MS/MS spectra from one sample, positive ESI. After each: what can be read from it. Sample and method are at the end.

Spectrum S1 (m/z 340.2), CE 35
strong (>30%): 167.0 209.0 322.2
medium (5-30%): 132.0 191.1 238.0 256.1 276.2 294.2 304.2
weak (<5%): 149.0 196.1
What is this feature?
Ion formula probably C18H30NO5+. The call may need more than this one scan. It comes off at 52.7 min.

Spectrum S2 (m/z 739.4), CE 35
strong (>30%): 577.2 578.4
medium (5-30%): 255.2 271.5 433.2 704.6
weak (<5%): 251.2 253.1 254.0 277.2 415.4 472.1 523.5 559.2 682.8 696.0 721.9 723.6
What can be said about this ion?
Ion formula probably C39H63O13+. The call may need more than this one scan. It comes off at 50.2 min.

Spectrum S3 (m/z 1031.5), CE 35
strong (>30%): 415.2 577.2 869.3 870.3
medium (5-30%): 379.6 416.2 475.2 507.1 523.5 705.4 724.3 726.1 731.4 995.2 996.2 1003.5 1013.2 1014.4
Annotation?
Ion formula probably C51H83O21+. The call may need more than this one scan. It comes off at 49.4 min.

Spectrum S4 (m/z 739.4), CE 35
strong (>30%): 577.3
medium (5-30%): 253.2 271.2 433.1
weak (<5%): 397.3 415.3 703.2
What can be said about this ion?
Ion formula probably C39H63O13+. The call may need more than this one scan. It comes off at 49.2 min.

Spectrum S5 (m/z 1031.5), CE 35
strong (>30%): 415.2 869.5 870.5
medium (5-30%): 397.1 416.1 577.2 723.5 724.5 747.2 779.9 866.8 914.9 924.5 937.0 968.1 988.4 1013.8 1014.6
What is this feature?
Ion formula probably C51H83O21+. The call may need more than this one scan. (p = 0.68). It comes off at 49.5 min.
Candidates, with the chance of each: Protodioscin, CC(CCC1(O)OC2CC3C4CC=C5CC(OC6OC(CO)C(OC7OC(C)C(O)C(O)C7O)C(O)C6OC6OC(C)C(O)C(O)C6O)CCC5(C)C4CCC3(C)C2C1C)COC1OC(CO)C(O)C(O)C1O as [M+H-H2O]+, p=0.17 | Pseudoprotodioscin, CC1=C(CCC(C)COC2OC(CO)C(O)C(O)C2O)OC2CC3C4CC=C5CC(OC6OC(CO)C(OC7OC(C)C(O)C(O)C7O)C(O)C6OC6OC(C)C(O)C(O)C6O)CCC5(C)C4CCC3(C)C12 as [M+H]+, p=0.05 | CC1=C(CCC(C)COC2OC(CO)C(O)C(O)C2O)OC2CC3C4CC=C5CC(OC6OC(CO)C(O)C(OC7OC(C)C(O)C(O)C7O)C6OC6OC(C)C(O)C(O)C6O)CCC5(C)C4CCC3(C)C12 as [M+H]+, p=0.05 | CC(CCC1(O)OC2CC3C4CC=C5CC(OC6OC(CO)C(O)C(OC7OC(C)C(O)C(O)C7O)C6OC6OC(C)C(O)C(O)C6O)CCC5(C)C4CCC3(C)C2C1C)COC1OC(CO)C(O)C(O)C1O as [M+H-H2O]+, p=0.03 | something else, p=0.70

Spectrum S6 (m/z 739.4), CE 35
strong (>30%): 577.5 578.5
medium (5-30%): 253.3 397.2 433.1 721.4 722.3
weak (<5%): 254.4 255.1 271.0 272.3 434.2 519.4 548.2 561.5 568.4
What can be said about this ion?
Ion formula probably C39H63O13+. The call may need more than this one scan. It comes off at 50.2 min.

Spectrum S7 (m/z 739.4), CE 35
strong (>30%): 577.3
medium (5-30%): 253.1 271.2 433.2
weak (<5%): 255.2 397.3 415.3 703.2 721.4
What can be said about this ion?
Ion formula probably C39H63O13+. The call may need more than this one scan. It comes off at 50.6 min.

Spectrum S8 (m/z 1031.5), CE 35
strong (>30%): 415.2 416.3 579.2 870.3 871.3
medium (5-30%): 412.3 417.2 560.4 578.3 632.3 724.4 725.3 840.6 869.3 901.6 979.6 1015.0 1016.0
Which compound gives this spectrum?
Ion formula probably C51H83O21+. The call may need more than this one scan. It comes off at 48.6 min.

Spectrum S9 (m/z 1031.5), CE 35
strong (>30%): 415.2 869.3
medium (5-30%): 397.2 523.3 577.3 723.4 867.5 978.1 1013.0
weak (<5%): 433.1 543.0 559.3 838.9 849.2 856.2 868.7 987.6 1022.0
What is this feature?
Ion formula probably C51H83O21+. The call may need more than this one scan. (p = 0.62). It comes off at 49.4 min.
Candidates, with the chance of each: Protodioscin, CC(CCC1(O)OC2CC3C4CC=C5CC(OC6OC(CO)C(OC7OC(C)C(O)C(O)C7O)C(O)C6OC6OC(C)C(O)C(O)C6O)CCC5(C)C4CCC3(C)C2C1C)COC1OC(CO)C(O)C(O)C1O as [M+H-H2O]+, p=0.15 | Pseudoprotodioscin, CC1=C(CCC(C)COC2OC(CO)C(O)C(O)C2O)OC2CC3C4CC=C5CC(OC6OC(CO)C(OC7OC(C)C(O)C(O)C7O)C(O)C6OC6OC(C)C(O)C(O)C6O)CCC5(C)C4CCC3(C)C12 as [M+H]+, p=0.04 | CC1=C(CCC(C)COC2OC(CO)C(O)C(O)C2O)OC2CC3C4CC=C5CC(OC6OC(CO)C(O)C(OC7OC(C)C(O)C(O)C7O)C6OC6OC(C)C(O)C(O)C6O)CCC5(C)C4CCC3(C)C12 as [M+H]+, p=0.04 | CC(CCC1(O)OC2CC3C4CC=C5CC(OC6OC(CO)C(O)C(OC7OC(C)C(O)C(O)C7O)C6OC6OC(C)C(O)C(O)C6O)CCC5(C)C4CCC3(C)C2C1C)COC1OC(CO)C(O)C(O)C1O as [M+H-H2O]+, p=0.03 | something else, p=0.74

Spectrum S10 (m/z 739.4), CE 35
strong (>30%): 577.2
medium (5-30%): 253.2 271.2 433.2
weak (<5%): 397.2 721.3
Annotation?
Ion formula probably C39H63O13+. The call may need more than this one scan. It comes off at 50.2 min.

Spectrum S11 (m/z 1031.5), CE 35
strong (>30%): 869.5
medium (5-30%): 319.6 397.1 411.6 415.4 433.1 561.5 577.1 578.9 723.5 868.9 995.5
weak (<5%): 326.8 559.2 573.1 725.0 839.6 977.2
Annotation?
Ion formula probably C51H83O21+. The call may need more than this one scan. It comes off at 48.9 min.

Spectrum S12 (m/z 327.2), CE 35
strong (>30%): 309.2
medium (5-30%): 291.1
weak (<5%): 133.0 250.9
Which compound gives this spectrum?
Ion formula probably C18H31O5+. The call may need more than this one scan. It comes off at 52.8 min.

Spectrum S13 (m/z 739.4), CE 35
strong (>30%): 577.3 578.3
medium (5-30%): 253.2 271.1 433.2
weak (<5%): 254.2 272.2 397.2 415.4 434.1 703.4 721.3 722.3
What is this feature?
Ion formula probably C39H63O13+. The call may need more than this one scan. It comes off at 49.3 min.

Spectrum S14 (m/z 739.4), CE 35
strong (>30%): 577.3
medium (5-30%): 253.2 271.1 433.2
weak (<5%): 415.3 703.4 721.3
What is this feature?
Ion formula probably C39H63O13+. The call may need more than this one scan. (p = 0.76). It comes off at 49.2 min.
Candidates, with the chance of each: C=C(CCC1(O)OC2CC3C4CCC5CC(OC6OC(CO)C(O)C(O)C6O)CCC5(C)C4CCC3(C)C2C1C)COC1OC(CO)C(O)C(O)C1O as [M+H-H2O]+ (in silico), p=0.09 | C=C1CCC2(OC1)OC1CC3C4CCC5CC(OC6OC(CO)C(O)C(O)C6OC6OC(CO)C(O)C(O)C6O)CCC5(C)C4CCC3(C)C1C2C as [M+H]+, p=0.03 | something else, p=0.88

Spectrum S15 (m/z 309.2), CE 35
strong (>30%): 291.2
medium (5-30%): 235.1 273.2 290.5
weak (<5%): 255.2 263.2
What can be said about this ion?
Ion formula probably C18H29O4+. The call may need more than this one scan. It comes off at 53.0 min.

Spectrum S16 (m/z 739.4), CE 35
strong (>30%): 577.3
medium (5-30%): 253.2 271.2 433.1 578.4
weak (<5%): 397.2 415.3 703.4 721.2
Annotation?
Ion formula probably C39H63O13+. The call may need more than this one scan. It comes off at 48.7 min.

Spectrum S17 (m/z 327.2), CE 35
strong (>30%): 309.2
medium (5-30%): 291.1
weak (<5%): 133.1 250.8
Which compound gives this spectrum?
Ion formula probably C18H31O5+. The call may need more than this one scan. It comes off at 52.8 min.

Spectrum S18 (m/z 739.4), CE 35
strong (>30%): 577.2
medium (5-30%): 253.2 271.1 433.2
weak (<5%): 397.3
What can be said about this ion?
Ion formula probably C39H63O13+. The call may need more than this one scan. It comes off at 48.7 min.

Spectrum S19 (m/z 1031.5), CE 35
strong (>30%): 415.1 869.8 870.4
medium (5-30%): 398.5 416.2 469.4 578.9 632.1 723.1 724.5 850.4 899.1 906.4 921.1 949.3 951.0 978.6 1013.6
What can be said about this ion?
Ion formula probably C51H83O21+. The call may need more than this one scan. (p = 0.63). It comes off at 49.5 min.
Candidates, with the chance of each: Protodioscin, CC(CCC1(O)OC2CC3C4CC=C5CC(OC6OC(CO)C(OC7OC(C)C(O)C(O)C7O)C(O)C6OC6OC(C)C(O)C(O)C6O)CCC5(C)C4CCC3(C)C2C1C)COC1OC(CO)C(O)C(O)C1O as [M+H-H2O]+, p=0.15 | Pseudoprotodioscin, CC1=C(CCC(C)COC2OC(CO)C(O)C(O)C2O)OC2CC3C4CC=C5CC(OC6OC(CO)C(OC7OC(C)C(O)C(O)C7O)C(O)C6OC6OC(C)C(O)C(O)C6O)CCC5(C)C4CCC3(C)C12 as [M+H]+, p=0.04 | CC1=C(CCC(C)COC2OC(CO)C(O)C(O)C2O)OC2CC3C4CC=C5CC(OC6OC(CO)C(O)C(OC7OC(C)C(O)C(O)C7O)C6OC6OC(C)C(O)C(O)C6O)CCC5(C)C4CCC3(C)C12 as [M+H]+, p=0.04 | CC(CCC1(O)OC2CC3C4CC=C5CC(OC6OC(CO)C(O)C(OC7OC(C)C(O)C(O)C7O)C6OC6OC(C)C(O)C(O)C6O)CCC5(C)C4CCC3(C)C2C1C)COC1OC(CO)C(O)C(O)C1O as [M+H-H2O]+, p=0.03 | something else, p=0.74

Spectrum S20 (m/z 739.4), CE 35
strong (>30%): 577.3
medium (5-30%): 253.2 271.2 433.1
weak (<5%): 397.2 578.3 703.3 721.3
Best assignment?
Ion formula probably C39H63O13+. The call may need more than this one scan. It comes off at 48.6 min.

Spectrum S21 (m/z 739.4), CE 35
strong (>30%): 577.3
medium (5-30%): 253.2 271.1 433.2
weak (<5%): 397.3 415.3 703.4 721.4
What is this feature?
Ion formula probably C39H63O13+. The call may need more than this one scan. It comes off at 50.7 min.

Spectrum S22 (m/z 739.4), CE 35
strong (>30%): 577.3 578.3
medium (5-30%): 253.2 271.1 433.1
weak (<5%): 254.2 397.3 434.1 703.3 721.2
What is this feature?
Ion formula probably C39H63O13+. The call may need more than this one scan. (p = 0.76). It comes off at 48.7 min.
Candidates, with the chance of each: C=C(CCC1(O)OC2CC3C4CCC5CC(OC6OC(CO)C(O)C(O)C6O)CCC5(C)C4CCC3(C)C2C1C)COC1OC(CO)C(O)C(O)C1O as [M+H-H2O]+ (in silico), p=0.09 | C=C1CCC2(OC1)OC1CC3C4CCC5CC(OC6OC(CO)C(O)C(O)C6OC6OC(CO)C(O)C(O)C6O)CCC5(C)C4CCC3(C)C1C2C as [M+H]+, p=0.03 | something else, p=0.88

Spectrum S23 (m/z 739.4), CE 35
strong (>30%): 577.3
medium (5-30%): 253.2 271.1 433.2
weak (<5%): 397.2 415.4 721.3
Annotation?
Ion formula probably C39H63O13+. The call may need more than this one scan. It comes off at 50.1 min.

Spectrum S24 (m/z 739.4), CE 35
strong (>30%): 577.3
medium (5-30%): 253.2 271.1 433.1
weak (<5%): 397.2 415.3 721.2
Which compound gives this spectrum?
Ion formula probably C39H63O13+. The call may need more than this one scan. It comes off at 48.8 min.

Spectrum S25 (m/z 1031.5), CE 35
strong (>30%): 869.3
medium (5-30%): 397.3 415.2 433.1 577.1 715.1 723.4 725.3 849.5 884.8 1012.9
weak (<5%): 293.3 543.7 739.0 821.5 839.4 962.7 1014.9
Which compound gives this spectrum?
Ion formula probably C51H83O21+. The call may need more than this one scan. It comes off at 49.5 min.

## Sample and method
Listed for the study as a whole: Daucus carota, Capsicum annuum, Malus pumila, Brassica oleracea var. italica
Mass spectrometer: LTQ-FT (Thermo Fisher Scientific)
Run details: isolate: KDRI2022_SE62_KP006; organism: Solanum melongena; tissue: fruit
Data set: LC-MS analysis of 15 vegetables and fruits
